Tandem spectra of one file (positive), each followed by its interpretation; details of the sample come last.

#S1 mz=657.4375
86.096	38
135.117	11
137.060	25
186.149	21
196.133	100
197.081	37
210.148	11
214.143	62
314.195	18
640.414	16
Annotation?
Small ions: 135.117 C10H15+, 86.096 C5H12N+. Commonly read as 86.096 (leucine or isoleucine immonium), though other structures fit. Formula candidates: C40H57N4O4+ (score 0.21, explains 92%). RT = 7.4 min

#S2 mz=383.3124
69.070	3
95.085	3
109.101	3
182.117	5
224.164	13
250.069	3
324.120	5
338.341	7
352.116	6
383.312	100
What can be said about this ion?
Tentative composition C21H44NaO4+. Another ion of the same compound would help confirm this. RT = 8.5 min

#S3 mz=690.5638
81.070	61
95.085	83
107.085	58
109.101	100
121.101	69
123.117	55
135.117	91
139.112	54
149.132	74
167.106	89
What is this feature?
Formula candidates: C42H76NO6+ (score 0.59, explains 100%). Top candidate: [M+NH4]+ of C42H72O6. If C42H76NO6+: assigned ions: 167.106 C10H15O2+, 149.132 C11H17+, 139.112 C9H15O+, 135.117 C10H15+, 123.117 C9H15+, 121.101 C9H13+, 109.101 C8H13+, 107.085 C8H11+, 95.085 C7H11+, 81.070 C6H9+. RT = 8.7 min

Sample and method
Source: Alternaria
Acquired on: Q Exactive
Method: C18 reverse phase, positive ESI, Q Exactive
Extract: ethyl acetate
Time: 3 weeks
Material: fungal culture extract
Project: Chemical and Genetic Fungal Diversity
Tags: LCMS, ALTERNARIA
